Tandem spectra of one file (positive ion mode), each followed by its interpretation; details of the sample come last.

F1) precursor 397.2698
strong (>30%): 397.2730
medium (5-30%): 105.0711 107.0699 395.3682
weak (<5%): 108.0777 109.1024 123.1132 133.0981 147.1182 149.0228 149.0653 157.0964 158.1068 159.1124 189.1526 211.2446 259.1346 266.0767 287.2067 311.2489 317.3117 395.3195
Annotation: Losses from the precursor: SO3 to 317.3117. Small ions: 107.0699 C4H11O3+. Formula: undetermined. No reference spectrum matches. RT 430 s.

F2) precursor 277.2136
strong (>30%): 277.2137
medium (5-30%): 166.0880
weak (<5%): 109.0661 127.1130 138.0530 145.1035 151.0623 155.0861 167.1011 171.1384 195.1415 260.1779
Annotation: Tentative composition C16H30NaO2+. RT 431 s.

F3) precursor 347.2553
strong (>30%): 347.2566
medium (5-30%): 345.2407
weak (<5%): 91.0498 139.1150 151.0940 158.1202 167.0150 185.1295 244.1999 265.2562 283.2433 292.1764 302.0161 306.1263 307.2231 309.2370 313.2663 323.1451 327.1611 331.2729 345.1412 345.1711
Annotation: The ion is C20H36NaO3+. Another ion of the same compound would help confirm this. RT 431 s.

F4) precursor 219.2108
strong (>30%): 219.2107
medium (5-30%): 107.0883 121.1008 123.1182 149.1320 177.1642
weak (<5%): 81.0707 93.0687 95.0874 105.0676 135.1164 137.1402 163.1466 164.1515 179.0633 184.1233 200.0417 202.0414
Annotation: The ion is C16H27+. A better scan would help confirm this. RT 434 s.
Annotated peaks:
  81.0707 C6H9+
  93.0687 C7H9+
  121.1008 C9H13+ loss of C7H14
  135.1164 C10H15+ loss of C6H12
  149.1320 C11H17+ loss of C5H10
  163.1466 C12H19+ loss of C4H8
  177.1642 C13H21+ loss of C3H6
  219.2107 C16H27+ (precursor)

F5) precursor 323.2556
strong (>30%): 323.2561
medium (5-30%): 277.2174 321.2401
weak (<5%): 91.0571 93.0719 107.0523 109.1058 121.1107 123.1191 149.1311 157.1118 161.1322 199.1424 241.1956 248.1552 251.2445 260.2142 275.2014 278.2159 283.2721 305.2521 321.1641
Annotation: The ion is C20H35O3+. A better scan would help confirm this. RT 435 s.

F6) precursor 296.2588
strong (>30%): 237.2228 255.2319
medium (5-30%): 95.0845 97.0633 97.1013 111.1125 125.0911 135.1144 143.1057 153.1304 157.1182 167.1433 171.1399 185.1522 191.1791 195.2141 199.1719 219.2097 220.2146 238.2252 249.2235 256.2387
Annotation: Tentative composition C18H34NO2+. A better scan would help confirm this. RT 436 s.
Annotated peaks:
  95.0845 C7H11+
  97.0633 C6H9O+
  97.1013 C7H13+
  143.1057 C8H15O2+
  167.1433 C11H19O+
  185.1522 C11H21O2+
  191.1791 C14H23+
  219.2097 C16H27+ loss of C2H7NO2
  255.2319 C16H31O2+ loss of C2H3N

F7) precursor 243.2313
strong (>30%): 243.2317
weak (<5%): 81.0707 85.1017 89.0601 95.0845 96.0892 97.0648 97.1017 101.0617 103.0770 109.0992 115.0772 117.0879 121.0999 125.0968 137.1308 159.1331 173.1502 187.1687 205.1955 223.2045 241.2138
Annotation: The ion is C15H31O2+. A better scan would help confirm this. RT 436 s.

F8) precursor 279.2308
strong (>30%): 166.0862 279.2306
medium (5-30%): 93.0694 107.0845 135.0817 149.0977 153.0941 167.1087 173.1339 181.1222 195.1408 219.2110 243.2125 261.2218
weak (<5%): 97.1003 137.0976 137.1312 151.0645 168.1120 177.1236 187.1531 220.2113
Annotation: The ion is C18H31O2+. A better scan would help confirm this. RT 436 s.

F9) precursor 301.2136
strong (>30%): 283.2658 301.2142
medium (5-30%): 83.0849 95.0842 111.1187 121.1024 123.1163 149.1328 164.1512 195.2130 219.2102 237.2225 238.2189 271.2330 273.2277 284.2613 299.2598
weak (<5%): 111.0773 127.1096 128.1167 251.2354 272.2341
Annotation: Tentative composition C20H29O2+. A better scan would help confirm this. RT 437 s.

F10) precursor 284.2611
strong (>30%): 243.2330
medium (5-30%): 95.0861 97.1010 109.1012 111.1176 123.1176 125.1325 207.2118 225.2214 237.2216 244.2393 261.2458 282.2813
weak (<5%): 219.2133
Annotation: Small ions: 123.1176 C9H15+, 111.1176 C8H15+, 95.0861 C7H11+. Formula: undetermined. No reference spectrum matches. RT 437 s.

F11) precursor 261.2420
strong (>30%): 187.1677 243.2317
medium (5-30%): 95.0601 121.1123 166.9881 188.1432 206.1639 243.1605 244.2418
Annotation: Tentative composition C15H33O3+. RT 437 s.
Annotated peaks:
  187.1677 C11H23O2+ loss of C4H10O
  243.2317 C15H31O2+ loss of H2O

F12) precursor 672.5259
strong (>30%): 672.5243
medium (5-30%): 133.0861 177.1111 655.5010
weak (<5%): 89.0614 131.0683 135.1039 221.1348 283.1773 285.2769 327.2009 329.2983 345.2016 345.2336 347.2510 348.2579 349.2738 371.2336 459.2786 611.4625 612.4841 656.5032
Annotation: Tentative composition C34H74NO11+. RT 438 s.
Candidates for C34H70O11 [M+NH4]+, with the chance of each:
  0.20 CCCCCCCCCCCCCCOCCOCCOCCOCCOCCOCCOCCOCCOCCOCCO
  0.80 none of these
Annotated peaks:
  133.0861 C6H13O3+
  177.1111 C8H17O4+
  285.2769 C18H37O2+
  327.2009 C14H31O8+
  349.2738 C22H37O3+
  459.2786 C20H43O11+
  655.5010 C34H71O11+ loss of NH3
  672.5243 C34H74NO11+ (precursor)

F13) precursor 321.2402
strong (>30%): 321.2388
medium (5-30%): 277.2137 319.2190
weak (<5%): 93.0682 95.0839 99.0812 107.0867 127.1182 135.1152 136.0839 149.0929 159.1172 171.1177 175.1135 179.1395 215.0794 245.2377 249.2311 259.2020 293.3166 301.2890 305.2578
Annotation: Tentative composition C18H34NaO3+. A better scan would help confirm this. RT 438 s.
Annotated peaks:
  99.0812 C6H11O+
  149.0929 C8H14NaO+
  159.1172 C12H15+
  179.1395 C10H20NaO+
  259.2020 C16H28NaO+ loss of C2H6O2
  321.2388 C18H34NaO3+ (precursor)

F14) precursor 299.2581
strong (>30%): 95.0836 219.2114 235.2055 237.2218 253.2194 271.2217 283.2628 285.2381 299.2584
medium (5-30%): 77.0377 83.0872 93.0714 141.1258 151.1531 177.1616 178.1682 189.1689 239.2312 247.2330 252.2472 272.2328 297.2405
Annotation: Tentative composition C18H35O3+. RT 438 s.

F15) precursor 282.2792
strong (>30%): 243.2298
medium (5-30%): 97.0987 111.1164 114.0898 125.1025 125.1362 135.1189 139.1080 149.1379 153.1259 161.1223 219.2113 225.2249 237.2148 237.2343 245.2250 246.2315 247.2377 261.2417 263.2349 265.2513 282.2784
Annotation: Tentative composition C18H36NO+. Some main peaks are unassigned, so the spectrum may be mixed. RT 439 s.

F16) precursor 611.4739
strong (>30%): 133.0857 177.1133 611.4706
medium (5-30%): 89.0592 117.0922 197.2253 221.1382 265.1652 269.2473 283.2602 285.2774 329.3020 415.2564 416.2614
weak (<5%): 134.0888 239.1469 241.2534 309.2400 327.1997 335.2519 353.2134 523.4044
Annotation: [M+H]+ of C32H66O10; a weak lead is CCCCCCCCCCCCCCOCCOCCOCCOCCOCCOCCOCCOCCOCCO or something close to it. Class: Organooxygen compounds. RT 440 s.
Candidates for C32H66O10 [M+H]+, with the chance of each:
  0.68 CCCCCCCCCCCCCCOCCOCCOCCOCCOCCOCCOCCOCCOCCO
  0.32 none of these
Annotated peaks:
  89.0592 C4H9O2+
  133.0857 C6H13O3+
  197.2253 C14H29+
  221.1382 C10H21O5+
  239.1469 C10H23O6+
  241.2534 C16H33O+
  265.1652 C12H25O6+
  269.2473 C17H33O2+
  283.2602 C18H35O2+
  285.2774 C18H37O2+
  309.2400 C19H33O3+
  327.1997 C14H31O8+
  329.3020 C20H41O3+
  353.2134 C16H33O8+
  611.4706 C32H67O10+ (precursor)

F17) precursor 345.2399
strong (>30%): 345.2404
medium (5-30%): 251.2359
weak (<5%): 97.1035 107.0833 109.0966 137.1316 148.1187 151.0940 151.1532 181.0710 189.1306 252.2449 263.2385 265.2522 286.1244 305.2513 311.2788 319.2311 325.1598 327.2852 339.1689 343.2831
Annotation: The ion is C20H34NaO3+. Another ion of the same compound would help confirm this. RT 440 s.

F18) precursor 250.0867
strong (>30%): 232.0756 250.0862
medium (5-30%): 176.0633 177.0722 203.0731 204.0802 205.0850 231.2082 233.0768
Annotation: Tentative composition C16H12NO2+. A better scan would help confirm this. RT 441 s.
Annotated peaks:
  204.0802 C15H10N+ loss of CH2O2
  232.0756 C16H10NO+ loss of H2O
  250.0862 C16H12NO2+ (precursor)

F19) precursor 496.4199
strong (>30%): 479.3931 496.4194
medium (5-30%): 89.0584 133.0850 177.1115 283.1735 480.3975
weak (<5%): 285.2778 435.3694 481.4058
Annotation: [M+NH4]+ of C26H54O7; a weak lead is 3,6,9,12,15,18-Hexaoxadotriacontan-1-ol, CCCCCCCCCCCCCCOCCOCCOCCOCCOCCOCCO or something close to it. Class: Organooxygen compounds. RT 444 s.
Candidates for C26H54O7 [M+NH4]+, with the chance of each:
  0.67 3,6,9,12,15,18-Hexaoxadotriacontan-1-ol, CCCCCCCCCCCCCCOCCOCCOCCOCCOCCOCCO
  0.33 none of these
Annotated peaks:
  283.1735 C12H27O7+
  435.3694 C24H51O6+ loss of C2H7NO
  479.3931 C26H55O7+ loss of NH3
  496.4194 C26H58NO7+ (precursor)

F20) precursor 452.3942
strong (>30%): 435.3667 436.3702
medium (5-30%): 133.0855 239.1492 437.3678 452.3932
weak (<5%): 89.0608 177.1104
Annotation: [M+NH4]+ of C24H50O6; a weak lead is CCCCCCCCCCCCCCOCCOCCOCCOCCOCCO or something close to it. Class: Organooxygen compounds. RT 444 s.
Candidates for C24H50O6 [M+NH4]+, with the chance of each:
  0.66 CCCCCCCCCCCCCCOCCOCCOCCOCCOCCO
  0.34 none of these
Annotated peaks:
  239.1492 C10H23O6+
  435.3667 C24H51O6+ loss of NH3
  452.3932 C24H54NO6+ (precursor)

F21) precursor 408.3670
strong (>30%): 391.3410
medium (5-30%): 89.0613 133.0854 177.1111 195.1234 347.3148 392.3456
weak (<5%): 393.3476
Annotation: [M+NH4]+ of C22H46O5; a weak lead is 2-[2-[2-(2-tetradecoxyethoxy)ethoxy]ethoxy]ethanol, CCCCCCCCCCCCCCOCCOCCOCCOCCO or something close to it. Class: Organooxygen compounds. RT 445 s.
Candidates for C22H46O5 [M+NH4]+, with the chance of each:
  0.62 2-[2-[2-(2-tetradecoxyethoxy)ethoxy]ethoxy]ethanol, CCCCCCCCCCCCCCOCCOCCOCCOCCO
  0.38 none of these
Annotated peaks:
  195.1234 C8H19O5+
  347.3148 C20H43O4+ loss of C2H7NO
  391.3410 C22H47O5+ loss of NH3

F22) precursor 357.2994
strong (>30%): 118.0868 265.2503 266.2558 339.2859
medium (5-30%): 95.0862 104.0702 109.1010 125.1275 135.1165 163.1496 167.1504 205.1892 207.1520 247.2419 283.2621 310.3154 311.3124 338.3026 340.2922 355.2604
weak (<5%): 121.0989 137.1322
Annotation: A weak lead: MG 18:1, C21H40O4, [M+H]+. RT 446 s.
Annotated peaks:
  95.0862 C7H11+
  109.1010 C8H13+
  135.1165 C10H15+
  137.1322 C10H17+
  247.2419 C18H31+
  265.2503 C18H33O+ loss of C3H8O3
  283.2621 C18H35O2+ loss of C3H6O2
  339.2859 C21H39O3+ loss of H2O

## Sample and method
Species: Homo sapiens
Mass spectrometer: maXis
Preparation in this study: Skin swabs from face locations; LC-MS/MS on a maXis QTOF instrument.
Study design: Skin swabs from the faces of 6 volunteers were profiled by MS/MS before and during daily use of a facial cleanser. Samples came from several face locations at a washout baseline and at several times after first use and after 2 weeks of use. The design tests how the cleanser changes the skin chemistry over time.
Material: facial skin swab
Treatment: Colgate facial cleanser
Time: day 14, 88 hours after use
Title: Colgate facial cleanser longitudinal study Skin samples
